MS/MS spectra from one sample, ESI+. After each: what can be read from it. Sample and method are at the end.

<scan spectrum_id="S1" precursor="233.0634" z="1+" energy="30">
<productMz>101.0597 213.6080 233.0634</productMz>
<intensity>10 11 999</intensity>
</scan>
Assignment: The ion is C7H14NaO7+. This ion alone may not settle the call. RT = 463 s

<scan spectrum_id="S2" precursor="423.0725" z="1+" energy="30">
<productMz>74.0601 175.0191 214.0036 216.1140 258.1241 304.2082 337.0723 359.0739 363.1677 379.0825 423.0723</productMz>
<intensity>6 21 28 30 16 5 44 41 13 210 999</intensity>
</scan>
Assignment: Precursor loses CO2 to 379.0825, C3H2O3 to 337.0723. RT = 463 s

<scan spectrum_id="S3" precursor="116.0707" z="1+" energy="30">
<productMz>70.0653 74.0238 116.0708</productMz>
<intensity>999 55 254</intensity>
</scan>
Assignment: Precursor loses CH2O2 to 70.0653. The ion is C5H10NO2+. Possibly formed in the source. RT = 463 s

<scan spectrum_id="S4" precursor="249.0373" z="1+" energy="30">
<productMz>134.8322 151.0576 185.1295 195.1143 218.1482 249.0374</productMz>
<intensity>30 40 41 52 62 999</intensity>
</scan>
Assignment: The ion is C7H14KO7+. This ion alone may not settle the call. RT = 463 s

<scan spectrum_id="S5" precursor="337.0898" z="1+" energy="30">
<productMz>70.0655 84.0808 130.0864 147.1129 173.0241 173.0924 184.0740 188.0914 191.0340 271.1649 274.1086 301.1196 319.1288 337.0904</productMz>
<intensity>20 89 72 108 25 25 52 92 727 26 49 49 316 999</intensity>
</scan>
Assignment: Low-mass fragments fit 147.1129 C6H15N2O2+, 130.0864 C6H12NO2+, 84.0808 C5H10N+. RT = 465 s

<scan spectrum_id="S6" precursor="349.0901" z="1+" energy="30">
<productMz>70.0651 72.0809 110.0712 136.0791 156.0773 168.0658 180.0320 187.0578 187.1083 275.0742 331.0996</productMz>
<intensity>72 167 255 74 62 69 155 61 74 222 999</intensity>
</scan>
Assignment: The ion is C12H22KO9+. This ion alone may not settle the call. RT = 465 s

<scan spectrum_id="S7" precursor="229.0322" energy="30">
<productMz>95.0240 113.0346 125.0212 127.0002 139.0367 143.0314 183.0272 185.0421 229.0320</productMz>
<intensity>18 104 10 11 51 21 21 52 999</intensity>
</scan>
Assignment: Precursor loses CO2 to 185.0421, CH2O2 to 183.0272, C3H2O3 to 143.0314. Ion C7H10NaO7+, likely [M+Na]+ of C7H10O7; structure open. RT = 466 s.
Possible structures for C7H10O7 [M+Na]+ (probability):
- O=C(O)CC(=O)OCCC(O)C(=O)O (in silico): 13%
- not listed: 87%

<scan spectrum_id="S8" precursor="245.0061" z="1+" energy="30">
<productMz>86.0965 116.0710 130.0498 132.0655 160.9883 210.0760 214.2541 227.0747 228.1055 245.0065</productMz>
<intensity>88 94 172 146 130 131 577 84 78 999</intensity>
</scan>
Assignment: No confident match or formula. RT = 466 s

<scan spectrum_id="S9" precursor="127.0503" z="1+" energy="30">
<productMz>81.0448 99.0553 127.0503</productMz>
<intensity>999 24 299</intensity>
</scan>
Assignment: Precursor loses CH2O2 to 81.0448. [M+H]+ of C5H6N2O2, probably 4-imidazoleacetic acid, O=C(O)Cc1cnc[nH]1. Likely class: Azoles. RT = 467 s.
Possible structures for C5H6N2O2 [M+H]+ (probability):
- 4-imidazoleacetic acid, O=C(O)Cc1cnc[nH]1: 79%
- not listed: 21%

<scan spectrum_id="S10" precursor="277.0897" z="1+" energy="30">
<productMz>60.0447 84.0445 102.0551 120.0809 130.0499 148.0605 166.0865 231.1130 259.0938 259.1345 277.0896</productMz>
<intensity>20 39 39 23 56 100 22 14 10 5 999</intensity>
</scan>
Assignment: Low-mass fragments fit 148.0605 C5H10NO4+, 130.0499 C5H8NO3+, 102.0551 C4H8NO2+. RT = 467 s

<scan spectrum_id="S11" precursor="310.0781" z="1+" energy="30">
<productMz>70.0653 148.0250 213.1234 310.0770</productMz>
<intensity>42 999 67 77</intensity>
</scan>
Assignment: Precursor loses C6H10O5 to 148.0250. Best ion formula, uncertain: C11H20NO5S2+. RT = 467 s.
Possible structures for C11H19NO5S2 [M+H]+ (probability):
- CSC=CCC(=N)SC1OC(CO)C(O)C(O)C1O (in silico): 12%
- not listed: 88%

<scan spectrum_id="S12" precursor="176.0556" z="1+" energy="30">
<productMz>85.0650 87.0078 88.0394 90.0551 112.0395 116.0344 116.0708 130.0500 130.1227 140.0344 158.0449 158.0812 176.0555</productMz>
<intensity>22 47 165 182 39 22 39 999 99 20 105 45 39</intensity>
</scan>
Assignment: Precursor loses H2O to 158.0449, CH2O2 to 130.0500, C3H2O3 to 90.0551. Tentatively Alanine, N-(carboxyacetyl)-, CC(NC(=O)CC(=O)O)C(=O)O (C6H9NO5, [M+H]+). Likely class: Carboxylic acids and derivatives. RT = 468 s.
Possible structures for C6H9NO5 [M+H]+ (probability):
- Alanine, N-(carboxyacetyl)-, CC(NC(=O)CC(=O)O)C(=O)O: 64%
- 3-hydroxy-2-(2-oxopropanoylamino)propanoic acid, CC(=O)C(=O)NC(CO)C(=O)O: 5%
- not listed: 31%

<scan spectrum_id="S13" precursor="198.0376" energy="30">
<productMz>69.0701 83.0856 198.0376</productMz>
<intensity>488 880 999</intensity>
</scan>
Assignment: The ion is C6H9NNaO5+. This ion alone may not settle the call. The spectrum may be mixed. RT = 468 s

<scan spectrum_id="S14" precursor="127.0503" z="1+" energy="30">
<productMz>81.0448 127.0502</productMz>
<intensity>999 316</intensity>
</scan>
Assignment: Precursor loses CH2O2 to 81.0448. Ion C5H7N2O2+, likely [M+H]+ of C5H6N2O2; structure open. This scan alone may not settle the call. RT = 470 s.
Possible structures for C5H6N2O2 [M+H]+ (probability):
- 4-imidazoleacetic acid, O=C(O)Cc1cnc[nH]1: 30%
- 1-Imidazoleacetic acid, O=C(O)Cn1ccnc1: 17%
- not listed: 53%

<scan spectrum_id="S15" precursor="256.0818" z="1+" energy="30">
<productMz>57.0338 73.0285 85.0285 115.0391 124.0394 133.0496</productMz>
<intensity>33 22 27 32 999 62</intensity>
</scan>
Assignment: Precursor loses C5H8O4 to 124.0394. [M]+ of C11H14NO6, probably ribosylnicotinic acid, O=C([O-])c1ccc[n+](C2OC(CO)C(O)C2O)c1. RT = 470 s.
Possible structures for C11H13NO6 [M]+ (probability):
- ribosylnicotinic acid, O=C([O-])c1ccc[n+](C2OC(CO)C(O)C2O)c1: 83%
- not listed: 17%

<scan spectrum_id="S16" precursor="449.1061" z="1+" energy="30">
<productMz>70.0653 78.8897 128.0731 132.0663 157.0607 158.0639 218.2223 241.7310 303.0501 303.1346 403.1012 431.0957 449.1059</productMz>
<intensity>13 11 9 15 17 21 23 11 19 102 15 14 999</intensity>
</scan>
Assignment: Precursor loses H2O to 431.0957, CH2O2 to 403.1012. Low-mass fragments fit 157.0607 C6H9N2O3+, 70.0653 C4H8N+. Formula candidates: C18H21N6O4S2+ (65% of fragment height). RT = 470 s

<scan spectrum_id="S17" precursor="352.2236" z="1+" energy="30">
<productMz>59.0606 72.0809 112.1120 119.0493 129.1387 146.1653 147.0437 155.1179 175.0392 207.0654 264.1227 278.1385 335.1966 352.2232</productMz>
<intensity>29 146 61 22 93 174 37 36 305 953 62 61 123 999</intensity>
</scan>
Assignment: Precursor loses NH3 to 335.1966. [M+H]+ of C18H29N3O4, probably COc1cc(C=CC(=O)NCCCCNCCCN)cc(OC)c1O. RT = 472 s.
Possible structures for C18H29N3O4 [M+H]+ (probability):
- COc1cc(C=CC(=O)NCCCCNCCCN)cc(OC)c1O: 74%
- not listed: 26%

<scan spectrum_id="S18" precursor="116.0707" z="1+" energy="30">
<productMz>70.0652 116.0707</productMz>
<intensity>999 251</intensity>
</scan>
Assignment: Precursor loses CH2O2 to 70.0652. [M+H]+ of C5H9NO2: Proline, O=C(O)C1CCCN1. Likely class: Carboxylic acids and derivatives. This scan alone may not settle the call. RT = 474 s.
Possible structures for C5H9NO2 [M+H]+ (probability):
- Proline, O=C(O)C1CCCN1: 90%
- not listed: 10%

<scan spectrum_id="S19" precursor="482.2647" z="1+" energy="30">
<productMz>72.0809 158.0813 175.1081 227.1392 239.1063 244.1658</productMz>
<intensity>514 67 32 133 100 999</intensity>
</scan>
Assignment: Low-mass fragments fit 158.0813 C7H12NO3+, 72.0809 C4H10N+. Formula candidates: C27H36N3O5+ (96% of fragment height). RT = 474 s

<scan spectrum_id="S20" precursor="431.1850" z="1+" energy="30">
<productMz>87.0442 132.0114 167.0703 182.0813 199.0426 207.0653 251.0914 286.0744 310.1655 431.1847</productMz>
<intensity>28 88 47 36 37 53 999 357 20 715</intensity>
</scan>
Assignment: Formula candidates: C19H31N2O7S+ (100% of fragment height). RT = 475 s

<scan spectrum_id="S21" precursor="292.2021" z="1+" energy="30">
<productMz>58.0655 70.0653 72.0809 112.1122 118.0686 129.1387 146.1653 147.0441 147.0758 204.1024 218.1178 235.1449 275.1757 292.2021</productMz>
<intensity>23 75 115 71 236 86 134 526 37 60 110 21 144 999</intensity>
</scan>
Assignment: Precursor loses NH3 to 275.1757. Tentatively p-Coumaroyl spermidine, NCCCNCCCCNC(=O)C=Cc1ccc(O)cc1 (C16H25N3O2, [M+H]+). RT = 475 s.
Possible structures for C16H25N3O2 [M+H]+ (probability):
- p-Coumaroyl spermidine, NCCCNCCCCNC(=O)C=Cc1ccc(O)cc1: 53%
- NCCCCNCCCNC(=O)C=Cc1ccc(O)cc1 (in silico): 4%
- not listed: 43%

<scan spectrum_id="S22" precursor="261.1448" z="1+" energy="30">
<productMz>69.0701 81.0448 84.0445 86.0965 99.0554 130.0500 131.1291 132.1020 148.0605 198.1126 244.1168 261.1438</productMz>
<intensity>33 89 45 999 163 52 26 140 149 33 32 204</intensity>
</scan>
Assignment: Precursor loses C5H7NO3 to 132.1020. [M+H]+ of C11H20N2O5; probably Leu-Glu, CC(C)CC(N)C(=O)NC(CCC(=O)O)C(=O)O or a near isomer. Likely class: Carboxylic acids and derivatives. RT = 475 s.
Possible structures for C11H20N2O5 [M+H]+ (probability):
- Leu-Glu, CC(C)CC(N)C(=O)NC(CCC(=O)O)C(=O)O: 85%
- not listed: 15%

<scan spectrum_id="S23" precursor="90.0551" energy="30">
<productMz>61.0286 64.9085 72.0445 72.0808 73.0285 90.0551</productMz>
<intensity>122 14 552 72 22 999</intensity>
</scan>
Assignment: Precursor loses H2O to 72.0445. The ion is C3H8NO2+. This scan alone may not settle the call. RT = 476 s

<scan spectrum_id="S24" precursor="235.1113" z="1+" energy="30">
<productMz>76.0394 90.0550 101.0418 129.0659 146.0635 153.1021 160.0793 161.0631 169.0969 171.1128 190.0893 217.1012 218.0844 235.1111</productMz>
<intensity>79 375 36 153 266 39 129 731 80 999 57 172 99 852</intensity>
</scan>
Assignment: Precursor loses H2O to 217.1012, C2H5NO2 to 160.0793. Low-mass fragments fit 171.1128 C8H15N2O2+, 129.0659 C5H9N2O2+, 90.0550 C3H8NO2+. RT = 478 s

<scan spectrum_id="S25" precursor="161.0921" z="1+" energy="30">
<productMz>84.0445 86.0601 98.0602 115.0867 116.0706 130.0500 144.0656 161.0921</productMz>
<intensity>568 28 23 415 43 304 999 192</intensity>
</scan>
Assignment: Precursor loses NH3 to 144.0656, CH5N to 130.0500, CH2O2 to 115.0867. Tentatively N5-methylglutamine, CNC(=O)CCC(N)C(=O)O (C6H12N2O3, [M+H]+). Likely class: Carboxylic acids and derivatives. RT = 478 s.
Possible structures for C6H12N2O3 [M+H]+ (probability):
- N5-methylglutamine, CNC(=O)CCC(N)C(=O)O: 69%
- not listed: 31%

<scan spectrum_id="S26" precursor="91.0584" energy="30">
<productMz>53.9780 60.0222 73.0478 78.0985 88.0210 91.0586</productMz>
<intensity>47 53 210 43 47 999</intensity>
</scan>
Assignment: Precursor loses H2O to 73.0478. The ion is C3H8NO2+. The selected precursor is its M+1 isotope peak. RT = 478 s

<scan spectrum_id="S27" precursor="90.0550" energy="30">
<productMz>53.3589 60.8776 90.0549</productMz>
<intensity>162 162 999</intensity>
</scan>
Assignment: Best ion formula, uncertain: C3H8NO2+. This scan alone may not settle the call. RT = 480 s

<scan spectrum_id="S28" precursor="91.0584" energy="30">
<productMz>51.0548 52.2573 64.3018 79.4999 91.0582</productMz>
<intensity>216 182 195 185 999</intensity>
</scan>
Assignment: Best ion formula, uncertain: C3H8NO2+. The selected precursor is its M+1 isotope peak. RT = 481 s

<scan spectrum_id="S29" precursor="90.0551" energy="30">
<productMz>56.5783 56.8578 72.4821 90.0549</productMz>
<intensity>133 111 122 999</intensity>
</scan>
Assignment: The ion is C3H8NO2+. This scan alone may not settle the call. RT = 483 s

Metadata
Organism or sample type: Arabidopsis thaliana
Acquired on: Thermo Q Exactive HF hybrid Orbitrap
Sample: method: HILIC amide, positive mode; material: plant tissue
Dataset: Arabidopsis Nit1 knockout metabolomics
